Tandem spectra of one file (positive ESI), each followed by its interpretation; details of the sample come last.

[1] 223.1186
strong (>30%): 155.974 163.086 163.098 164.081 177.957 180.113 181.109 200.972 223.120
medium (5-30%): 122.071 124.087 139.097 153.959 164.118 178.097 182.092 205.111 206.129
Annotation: Tentative composition C10H15N4O2+. Estimated probability 0.64. Retention 705 s.
Annotated peaks: 223.120 C10H15N4O2+ (precursor) | 182.092 C8H12N3O2+ loss of C2H3N | 180.113 C9H14N3O+ loss of HNCO | 178.097 C9H12N3O+ loss of CH3NO | 164.118 C9H14N3+ loss of CHNO2 | 164.081 C8H10N3O+ loss of C2H5NO | 163.098 C8H11N4+ loss of C2H4O2 | 163.086 C9H11N2O+ loss of CH4N2O | 139.097 C6H11N4+ loss of C4H4O2 | 124.087 C6H10N3+ loss of C4H5NO2 | 122.071 C6H8N3+

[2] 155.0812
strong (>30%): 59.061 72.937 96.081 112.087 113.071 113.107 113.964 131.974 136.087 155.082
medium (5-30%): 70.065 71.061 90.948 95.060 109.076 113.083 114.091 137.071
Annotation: Ion C7H11N2O2+, likely [M+H]+ of C7H10N2O2; structure open. Retention 706 s.

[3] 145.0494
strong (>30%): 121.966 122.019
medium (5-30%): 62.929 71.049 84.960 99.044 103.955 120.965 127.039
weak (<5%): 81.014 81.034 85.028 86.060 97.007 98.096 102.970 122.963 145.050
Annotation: Composition C6H9O4+; not identified further. Some main peaks are unassigned, so the spectrum may be mixed. Retention 719 s.

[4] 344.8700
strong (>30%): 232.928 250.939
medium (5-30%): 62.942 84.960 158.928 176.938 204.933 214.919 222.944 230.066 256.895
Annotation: Reads as inorganic or metal-containing ion. Estimated probability 0.80. Retention 720 s.

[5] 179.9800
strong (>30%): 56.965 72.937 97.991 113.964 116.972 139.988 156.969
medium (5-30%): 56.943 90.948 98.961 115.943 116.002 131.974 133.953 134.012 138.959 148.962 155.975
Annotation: Reads as inorganic or metal-containing ion. Estimated probability 0.80. Retention 722 s.

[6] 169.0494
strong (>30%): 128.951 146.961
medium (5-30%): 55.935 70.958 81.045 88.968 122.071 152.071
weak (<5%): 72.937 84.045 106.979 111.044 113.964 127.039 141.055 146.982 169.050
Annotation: Tentative composition C8H9O4+. Some main peaks are unassigned, so the spectrum may be mixed. Retention 740 s.

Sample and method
Source given for the study: C57BL/6N
Instrument: Q Exactive
Preparation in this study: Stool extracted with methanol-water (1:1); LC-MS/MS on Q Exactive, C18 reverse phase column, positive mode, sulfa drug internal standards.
Sample: method: C18 reverse phase, positive mode, Q Exactive; material: control food; time: post stress; latitude and longitude as deposited: 42.06 N, 87.67 W; extract: methanol-water (1:1)
Project: ONR Primary - Stool
Accession: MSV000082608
